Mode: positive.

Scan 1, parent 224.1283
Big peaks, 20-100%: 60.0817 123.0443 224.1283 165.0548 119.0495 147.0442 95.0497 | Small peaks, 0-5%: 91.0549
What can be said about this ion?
Likely tyrosine betaine, C[N+](C)(C)C(Cc1ccc(O)cc1)C(=O)O (C12H18NO3, [M]+). Confidence 0.75. Energy setting: 27.5.
Ranked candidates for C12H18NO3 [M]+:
  tyrosine betaine, C[N+](C)(C)C(Cc1ccc(O)cc1)C(=O)O: 75%
  other: 25%
Peak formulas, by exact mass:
  224.1283 precursor
  165.0548 C9H9O3+ (C3H9N lost)
  147.0442 C9H7O2+ (C3H11NO lost)
  123.0443 C7H7O2+
  119.0495 C8H7O+
  95.0497 C6H7O+
  91.0549 C7H7+ benzyl/tropylium
  60.0817 C3H10N+ protonated trimethylamine

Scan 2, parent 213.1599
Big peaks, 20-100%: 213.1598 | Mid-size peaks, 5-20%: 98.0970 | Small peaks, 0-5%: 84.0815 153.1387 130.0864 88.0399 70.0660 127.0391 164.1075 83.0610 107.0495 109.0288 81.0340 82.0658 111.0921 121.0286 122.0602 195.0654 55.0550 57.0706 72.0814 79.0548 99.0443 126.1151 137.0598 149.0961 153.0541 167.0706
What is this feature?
C11H21N2O2+; most likely C11H20N2O2 as [M+H]+. No structure assigned. Confidence 0.84. Energy setting: 27.5.
Peak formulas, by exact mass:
  213.1598 precursor
  164.1075 C10H14NO+ (CH7NO lost)
  153.1387 C9H17N2+ (C2H4O2 lost)
  149.0961 C10H13O+ (CH8N2O lost)
  130.0864 C6H12NO2+ (C5H9N lost)
  111.0921 C6H11N2+
  109.0288 C6H5O2+
  107.0495 C7H7O+
  99.0443 C5H7O2+
  98.0970 C6H12N+
  88.0399 C3H6NO2+
  84.0815 C5H10N+
  83.0610 C4H7N2+
  82.0658 C5H8N+
  81.0340 C5H5O+
  79.0548 C6H7+
  72.0814 C4H10N+
  70.0660 C4H8N+
  57.0706 C4H9+
  55.0550 C4H7+

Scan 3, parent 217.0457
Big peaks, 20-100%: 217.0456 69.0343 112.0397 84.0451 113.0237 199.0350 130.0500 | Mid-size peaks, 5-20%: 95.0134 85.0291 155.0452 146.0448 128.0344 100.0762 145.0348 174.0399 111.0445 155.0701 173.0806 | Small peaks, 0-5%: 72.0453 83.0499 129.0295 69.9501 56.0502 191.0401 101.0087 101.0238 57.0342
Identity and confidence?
Ion formula probably C7H9N2O6+. Confidence 0.78. Energy setting: 27.5.
Peak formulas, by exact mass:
  217.0456 precursor
  199.0350 C7H7N2O5+ (H2O lost)
  174.0399 C6H8NO5+ (HNCO lost)
  155.0452 C6H7N2O3+ (CH2O3 lost)
  146.0448 C5H8NO4+ (C2HNO2 lost)
  130.0500 C5H8NO3+ (C2HNO3 lost)
  129.0295 C4H5N2O3+ (C3H4O3 lost)
  128.0344 C5H6NO3+ (C2H3NO3 lost)
  113.0237 C5H5O3+
  112.0397 C5H6NO2+
  111.0445 C6H7O2+
  101.0238 C4H5O3+
  95.0134 C5H3O2+
  85.0291 C4H5O2+
  84.0451 C4H6NO+
  83.0499 C5H7O+
  72.0453 C3H6NO+
  69.0343 C4H5O+
  57.0342 C3H5O+
  56.0502 C3H6N+

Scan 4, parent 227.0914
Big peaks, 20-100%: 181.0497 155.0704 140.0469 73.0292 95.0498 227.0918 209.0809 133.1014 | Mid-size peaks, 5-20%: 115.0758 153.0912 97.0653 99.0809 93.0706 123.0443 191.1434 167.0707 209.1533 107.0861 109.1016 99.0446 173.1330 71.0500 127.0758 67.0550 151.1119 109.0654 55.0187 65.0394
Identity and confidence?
Tentatively COc1cc(C(=O)CCO)cc(OC)c1O (C11H14O5, [M+H]+). Class: Organooxygen compounds. Confidence 0.64. Energy setting: 27.5.
Ranked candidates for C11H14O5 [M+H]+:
  COc1cc(C(=O)CCO)cc(OC)c1O: 64%
  other: 36%
Peak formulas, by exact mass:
  227.0918 precursor
  209.0809 C11H13O4+ (H2O lost)
  181.0497 C9H9O4+ (C2H6O lost)
  167.0707 C9H11O3+ (C2H4O2 lost)
  155.0704 C8H11O3+ (C3H4O2 lost)
  153.0912 C9H13O2+ (C2H2O3 lost)
  140.0469 C7H8O3+•
  127.0758 C7H11O2+
  123.0443 C7H7O2+
  115.0758 C6H11O2+
  109.1016 C8H13+
  109.0654 C7H9O+
  107.0861 C8H11+
  99.0809 C6H11O+
  99.0446 C5H7O2+
  97.0653 C6H9O+
  95.0498 C6H7O+
  93.0706 C7H9+
  73.0292 C3H5O2+
  71.0500 C4H7O+
  67.0550 C5H7+
  65.0394 C5H5+
  55.0187 C3H3O+

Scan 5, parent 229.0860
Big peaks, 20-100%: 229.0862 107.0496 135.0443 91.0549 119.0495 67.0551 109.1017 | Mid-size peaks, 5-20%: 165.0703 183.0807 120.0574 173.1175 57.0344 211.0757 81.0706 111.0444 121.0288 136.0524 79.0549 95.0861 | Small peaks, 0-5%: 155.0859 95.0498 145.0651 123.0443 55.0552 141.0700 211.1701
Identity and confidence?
Likely O=C1C=C(C=Cc2ccc(O)cc2)C=C(O)C1 (C14H12O3, [M+H]+). Class: Stilbenes. Confidence 0.72. Energy setting: 27.5.
Ranked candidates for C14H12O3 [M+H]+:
  O=C1C=C(C=Cc2ccc(O)cc2)C=C(O)C1: 72%
  other: 28%
Peak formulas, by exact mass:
  229.0862 precursor
  211.0757 C14H11O2+ (H2O lost)
  183.0807 C13H11O+ (CH2O2 lost)
  165.0703 C13H9+ (CH2O2 + H2O lost)
  155.0859 C12H11+ (C2H2O3 lost)
  145.0651 C10H9O+ (C4H4O2 lost)
  141.0700 C11H9+ (C3H4O3 lost)
  135.0443 C8H7O2+ (C6H6O lost)
  123.0443 C7H7O2+
  121.0288 C7H5O2+
  120.0574 C8H8O+•
  119.0495 C8H7O+
  111.0444 C6H7O2+
  107.0496 C7H7O+
  95.0498 C6H7O+
  91.0549 C7H7+ benzyl/tropylium
  81.0706 C6H9+
  79.0549 C6H7+
  67.0551 C5H7+
  57.0344 C3H5O+
  55.0552 C4H7+

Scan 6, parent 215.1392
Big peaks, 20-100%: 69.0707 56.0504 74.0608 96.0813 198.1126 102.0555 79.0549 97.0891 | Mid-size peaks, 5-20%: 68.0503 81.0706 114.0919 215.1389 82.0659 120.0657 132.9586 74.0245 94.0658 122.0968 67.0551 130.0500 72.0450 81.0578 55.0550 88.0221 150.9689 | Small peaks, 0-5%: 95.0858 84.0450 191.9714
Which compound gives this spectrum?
C10H19N2O3+; most likely C10H18N2O3 as [M+H]+. No structure assigned. Class: Carboxylic acids and derivatives. Confidence 0.84. Energy setting: 27.5.
Peak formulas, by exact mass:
  215.1389 precursor
  198.1126 C10H16NO3+ (NH3 lost)
  130.0500 C5H8NO3+ (C5H11N lost)
  122.0968 C8H12N+ (C2H7NO3 lost)
  120.0657 C4H10NO3+ (C6H9N lost)
  114.0919 C6H12NO+
  102.0555 C4H8NO2+
  96.0813 C6H10N+
  95.0858 C7H11+
  94.0658 C6H8N+
  84.0450 C4H6NO+
  82.0659 C5H8N+
  81.0706 C6H9+
  79.0549 C6H7+
  74.0608 C3H8NO+
  74.0245 C2H4NO2+
  72.0450 C3H6NO+
  69.0707 C5H9+
  68.0503 C4H6N+
  67.0551 C5H7+
  56.0504 C3H6N+
  55.0550 C4H7+

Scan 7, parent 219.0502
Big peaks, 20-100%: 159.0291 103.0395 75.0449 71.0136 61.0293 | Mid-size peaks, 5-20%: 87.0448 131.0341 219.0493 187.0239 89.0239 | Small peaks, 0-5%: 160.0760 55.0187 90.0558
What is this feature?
C8H11O7+; most likely C8H10O7 as [M+H]+. No structure assigned. Confidence 0.75. Energy setting: 27.5.
Peak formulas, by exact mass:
  219.0493 precursor
  187.0239 C7H7O6+ (CH4O lost)
  159.0291 C6H7O5+ (C2H4O2 lost)
  131.0341 C5H7O4+ (C3H4O3 lost)
  103.0395 C4H7O3+
  89.0239 C3H5O3+
  87.0448 C4H7O2+
  75.0449 C3H7O2+
  71.0136 C3H3O2+
  61.0293 C2H5O2+
  55.0187 C3H3O+

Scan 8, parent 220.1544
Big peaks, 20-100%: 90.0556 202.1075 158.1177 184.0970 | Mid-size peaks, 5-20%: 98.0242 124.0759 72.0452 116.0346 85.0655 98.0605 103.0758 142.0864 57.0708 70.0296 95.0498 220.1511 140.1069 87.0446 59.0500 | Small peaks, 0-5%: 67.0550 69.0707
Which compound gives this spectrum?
Ion formula probably C10H22NO4+. The call may need more than this one scan. Confidence 0.84. Energy setting: 27.5.
Peak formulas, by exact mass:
  158.1177 C8H16NO2+ (C2H6O2 lost)
  142.0864 C7H12NO2+ (C3H10O2 lost)
  140.1069 C8H14NO+ (C2H8O3 lost)
  124.0759 C7H10NO+ (C3H12O3 lost)
  116.0346 C4H6NO3+
  103.0758 C5H11O2+
  98.0605 C5H8NO+
  98.0242 C4H4NO2+
  95.0498 C6H7O+
  90.0556 C3H8NO2+
  87.0446 C4H7O2+
  85.0655 C5H9O+
  72.0452 C3H6NO+
  70.0296 C3H4NO+
  69.0707 C5H9+
  67.0550 C5H7+
  59.0500 C3H7O+
  57.0708 C4H9+

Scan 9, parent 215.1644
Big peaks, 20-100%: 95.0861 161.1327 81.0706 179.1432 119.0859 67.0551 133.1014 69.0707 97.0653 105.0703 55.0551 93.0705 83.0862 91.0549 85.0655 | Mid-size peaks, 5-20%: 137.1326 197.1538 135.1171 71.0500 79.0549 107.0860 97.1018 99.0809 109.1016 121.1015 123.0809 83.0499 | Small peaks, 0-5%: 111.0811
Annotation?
C12H23O3+; most likely C12H22O3 as [M+H]+. No structure assigned. Confidence 0.86. Energy setting: 27.5.
Peak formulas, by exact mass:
  197.1538 C12H21O2+ (H2O lost)
  179.1432 C12H19O+ (2 H2O lost)
  161.1327 C12H17+ (3 H2O lost)
  137.1326 C10H17+ (C2H6O3 lost)
  135.1171 C10H15+ (C2H8O3 lost)
  133.1014 C10H13+ (C2H10O3 lost)
  121.1015 C9H13+ (C3H10O3 lost)
  119.0859 C9H11+ (C3H12O3 lost)
  111.0811 C7H11O+
  109.1016 C8H13+
  107.0860 C8H11+
  105.0703 C8H9+
  99.0809 C6H11O+
  97.1018 C7H13+
  97.0653 C6H9O+
  95.0861 C7H11+
  93.0705 C7H9+
  91.0549 C7H7+
  85.0655 C5H9O+
  83.0862 C6H11+
  83.0499 C5H7O+
  81.0706 C6H9+
  79.0549 C6H7+
  71.0500 C4H7O+
  69.0707 C5H9+
  67.0551 C5H7+
  55.0551 C4H7+

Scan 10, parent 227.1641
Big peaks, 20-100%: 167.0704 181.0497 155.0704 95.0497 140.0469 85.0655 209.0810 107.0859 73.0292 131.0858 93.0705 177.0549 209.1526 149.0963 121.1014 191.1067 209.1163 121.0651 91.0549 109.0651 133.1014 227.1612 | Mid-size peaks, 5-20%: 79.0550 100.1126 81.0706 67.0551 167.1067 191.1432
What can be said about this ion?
C13H23O3+; most likely C13H22O3 as [M+H]+. No structure assigned. Confidence 0.91. Energy setting: 27.5.
Peak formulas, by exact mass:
  191.1432 C13H19O+ (2 H2O lost)
  167.1067 C10H15O2+ (C3H8O lost)
  155.0704 C8H11O3+ (C5H12 lost)
  149.0963 C10H13O+ (C3H10O2 lost)
  133.1014 C10H13+ (C3H10O3 lost)
  131.0858 C10H11+ (C3H12O3 lost)
  121.1014 C9H13+
  121.0651 C8H9O+
  109.0651 C7H9O+
  107.0859 C8H11+
  95.0497 C6H7O+
  93.0705 C7H9+
  91.0549 C7H7+
  85.0655 C5H9O+
  81.0706 C6H9+
  79.0550 C6H7+
  73.0292 C3H5O2+
  67.0551 C5H7+

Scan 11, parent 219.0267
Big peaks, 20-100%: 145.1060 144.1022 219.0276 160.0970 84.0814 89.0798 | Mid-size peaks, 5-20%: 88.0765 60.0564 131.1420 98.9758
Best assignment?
No confident match or formula. Energy setting: 27.5.

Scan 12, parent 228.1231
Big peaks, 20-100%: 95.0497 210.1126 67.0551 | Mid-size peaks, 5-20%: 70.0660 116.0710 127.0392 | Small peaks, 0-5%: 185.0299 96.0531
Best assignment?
C11H18NO4+; most likely C11H17NO4 as [M+H]+. No structure assigned. Confidence 0.76. Energy setting: 27.5.
Peak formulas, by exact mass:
  210.1126 C11H16NO3+ (H2O lost)
  127.0392 C6H7O3+
  116.0710 C5H10NO2+
  95.0497 C6H7O+
  70.0660 C4H8N+
  67.0551 C5H7+

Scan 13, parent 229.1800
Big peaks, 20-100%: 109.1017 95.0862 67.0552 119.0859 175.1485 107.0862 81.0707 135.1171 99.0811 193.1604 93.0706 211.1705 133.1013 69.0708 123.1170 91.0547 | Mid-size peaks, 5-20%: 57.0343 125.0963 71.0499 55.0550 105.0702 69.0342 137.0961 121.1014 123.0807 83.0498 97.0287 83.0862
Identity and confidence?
C13H25O3+; most likely C13H24O3 as [M+H]+. No structure assigned. Confidence 0.80. Energy setting: 27.5.
Peak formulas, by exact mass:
  211.1705 C13H23O2+ (H2O lost)
  175.1485 C13H19+ (3 H2O lost)
  135.1171 C10H15+ (C3H10O3 lost)
  133.1013 C10H13+ (C3H12O3 lost)
  125.0963 C8H13O+
  123.1170 C9H15+
  123.0807 C8H11O+
  121.1014 C9H13+
  119.0859 C9H11+
  109.1017 C8H13+
  107.0862 C8H11+
  105.0702 C8H9+
  99.0811 C6H11O+
  97.0287 C5H5O2+
  95.0862 C7H11+
  93.0706 C7H9+
  91.0547 C7H7+
  83.0862 C6H11+
  83.0498 C5H7O+
  81.0707 C6H9+
  71.0499 C4H7O+
  69.0708 C5H9+
  69.0342 C4H5O+
  67.0552 C5H7+
  57.0343 C3H5O+
  55.0550 C4H7+

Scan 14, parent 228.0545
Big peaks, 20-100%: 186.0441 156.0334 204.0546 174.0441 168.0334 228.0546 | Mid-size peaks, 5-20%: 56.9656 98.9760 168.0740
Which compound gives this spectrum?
Likely calcium adduct ion: CaC8H14NO4+. Confidence 0.89. Energy setting: 27.5.

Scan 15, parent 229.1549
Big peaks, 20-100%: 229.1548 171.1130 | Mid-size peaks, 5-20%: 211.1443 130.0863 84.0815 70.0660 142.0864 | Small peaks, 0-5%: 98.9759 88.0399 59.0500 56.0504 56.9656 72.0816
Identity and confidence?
C11H21N2O3+; most likely C11H20N2O3 as [M+H]+. No structure assigned. Confidence 0.83. Energy setting: 27.5.
Peak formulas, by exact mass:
  229.1548 precursor
  211.1443 C11H19N2O2+ (H2O lost)
  171.1130 C8H15N2O2+ (C3H6O lost)
  142.0864 C7H12NO2+ (C4H9NO lost)
  130.0863 C6H12NO2+ (C5H9NO lost)
  88.0399 C3H6NO2+
  84.0815 C5H10N+
  72.0816 C4H10N+
  70.0660 C4H8N+
  59.0500 C3H7O+
  56.0504 C3H6N+

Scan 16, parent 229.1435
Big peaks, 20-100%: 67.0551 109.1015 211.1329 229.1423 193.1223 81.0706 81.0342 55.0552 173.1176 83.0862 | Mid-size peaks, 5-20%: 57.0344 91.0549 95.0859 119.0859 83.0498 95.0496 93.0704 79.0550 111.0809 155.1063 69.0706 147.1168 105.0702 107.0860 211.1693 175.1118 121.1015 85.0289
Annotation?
C12H21O4+; most likely C12H20O4 as [M+H]+. No structure assigned. Confidence 0.89. Energy setting: 27.5.
Peak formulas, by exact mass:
  229.1423 precursor
  211.1329 C12H19O3+ (H2O lost)
  193.1223 C12H17O2+ (2 H2O lost)
  175.1118 C12H15O+ (3 H2O lost)
  173.1176 C9H17O3+ (C3H4O lost)
  155.1063 C9H15O2+ (C3H6O2 lost)
  147.1168 C11H15+ (CH6O4 lost)
  121.1015 C9H13+
  119.0859 C9H11+
  111.0809 C7H11O+
  109.1015 C8H13+
  107.0860 C8H11+
  105.0702 C8H9+
  95.0859 C7H11+
  95.0496 C6H7O+
  93.0704 C7H9+
  91.0549 C7H7+
  85.0289 C4H5O2+
  83.0862 C6H11+
  83.0498 C5H7O+
  81.0706 C6H9+
  81.0342 C5H5O+
  79.0550 C6H7+
  69.0706 C5H9+
  67.0551 C5H7+
  57.0344 C3H5O+
  55.0552 C4H7+

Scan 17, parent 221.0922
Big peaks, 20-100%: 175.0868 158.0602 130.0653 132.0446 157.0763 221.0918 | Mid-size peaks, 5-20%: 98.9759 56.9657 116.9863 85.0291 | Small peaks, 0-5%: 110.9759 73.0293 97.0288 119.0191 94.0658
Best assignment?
Tentatively Oxindolylalanine, NC(CC1C(=O)Nc2ccccc21)C(=O)O (C11H12N2O3, [M+H]+). Confidence 0.61. Energy setting: 27.5.
Ranked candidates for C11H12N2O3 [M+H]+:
  Oxindolylalanine, NC(CC1C(=O)Nc2ccccc21)C(=O)O: 61%
  O=C(O)C1CC2c3ccccc3NOC2N1: 4%
  2-(3-amino-2-oxo-3,4-dihydro-1H-quinolin-4-yl)acetic acid, NC1C(=O)Nc2ccccc2C1CC(=O)O: 4%
  O=C(O)C1CC2(O)c3ccccc3NC2N1: 3%
  other: 28%
Peak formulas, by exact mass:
  221.0918 precursor
  175.0868 C10H11N2O+ (CH2O2 lost)
  158.0602 C10H8NO+ (CH5NO2 lost)
  157.0763 C10H9N2+ (CH2O2 + H2O lost)
  132.0446 C8H6NO+ (C3H7NO2 lost)
  130.0653 C9H8N+ (C2H5NO3 lost)
  97.0288 C5H5O2+
  94.0658 C6H8N+
  85.0291 C4H5O2+
  73.0293 C3H5O2+

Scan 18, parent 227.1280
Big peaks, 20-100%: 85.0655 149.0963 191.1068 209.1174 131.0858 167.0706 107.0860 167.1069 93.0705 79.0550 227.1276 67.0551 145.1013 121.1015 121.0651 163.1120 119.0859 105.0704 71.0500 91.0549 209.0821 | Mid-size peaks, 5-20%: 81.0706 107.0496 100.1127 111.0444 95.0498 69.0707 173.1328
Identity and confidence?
Likely 12-hydroxyjasmonic acid, O=C(O)CC1CCC(=O)C1CC=CCCO (C12H18O4, [M+H]+). Class: Fatty Acyls. Confidence 0.86. Energy setting: 27.5.
Ranked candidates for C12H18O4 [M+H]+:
  12-hydroxyjasmonic acid, O=C(O)CC1CCC(=O)C1CC=CCCO: 86%
  5-[2-(5-acetyloxolan-2-yl)ethyl]oxolan-2-one, CC(=O)C1CCC(CCC2CCC(=O)O2)O1: 3%
  other: 11%
Peak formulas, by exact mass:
  227.1276 precursor
  209.1174 C12H17O3+ (H2O lost)
  191.1068 C12H15O2+ (2 H2O lost)
  167.1069 C10H15O2+ (C2H4O2 lost)
  167.0706 C9H11O3+ (C3H8O lost)
  163.1120 C11H15O+ (CH2O2 + H2O lost)
  149.0963 C10H13O+ (C2H6O3 lost)
  145.1013 C11H13+ (CH6O4 lost)
  131.0858 C10H11+ (C2H8O4 lost)
  121.1015 C9H13+
  121.0651 C8H9O+
  119.0859 C9H11+
  111.0444 C6H7O2+
  107.0860 C8H11+
  107.0496 C7H7O+
  105.0704 C8H9+
  95.0498 C6H7O+
  93.0705 C7H9+
  91.0549 C7H7+
  85.0655 C5H9O+
  81.0706 C6H9+
  79.0550 C6H7+
  71.0500 C4H7O+
  69.0707 C5H9+
  67.0551 C5H7+

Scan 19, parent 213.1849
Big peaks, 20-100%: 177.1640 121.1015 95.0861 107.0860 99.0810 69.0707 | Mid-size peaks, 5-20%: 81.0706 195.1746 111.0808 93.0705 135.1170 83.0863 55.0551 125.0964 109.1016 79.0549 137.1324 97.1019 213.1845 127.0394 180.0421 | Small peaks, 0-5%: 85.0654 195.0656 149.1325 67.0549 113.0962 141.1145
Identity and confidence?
C13H25O2+; most likely C13H24O2 as [M+H]+. No structure assigned. Confidence 0.88. Energy setting: 27.5.
Peak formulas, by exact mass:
  213.1845 precursor
  195.1746 C13H23O+ (H2O lost)
  177.1640 C13H21+ (2 H2O lost)
  149.1325 C11H17+ (C2H8O2 lost)
  137.1324 C10H17+ (C3H8O2 lost)
  135.1170 C10H15+ (C3H10O2 lost)
  125.0964 C8H13O+ (C5H12O lost)
  113.0962 C7H13O+
  111.0808 C7H11O+
  109.1016 C8H13+
  107.0860 C8H11+
  99.0810 C6H11O+
  97.1019 C7H13+
  95.0861 C7H11+
  93.0705 C7H9+
  85.0654 C5H9O+
  83.0863 C6H11+
  81.0706 C6H9+
  79.0549 C6H7+
  69.0707 C5H9+
  67.0549 C5H7+
  55.0551 C4H7+

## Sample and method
Organism listed for the study: Robinia pseudoacacia
Mass spectrometer: Q Exactive
Title: Reference metabolome of Robinia pseudoacacia, several tissues, redundant spectra removed
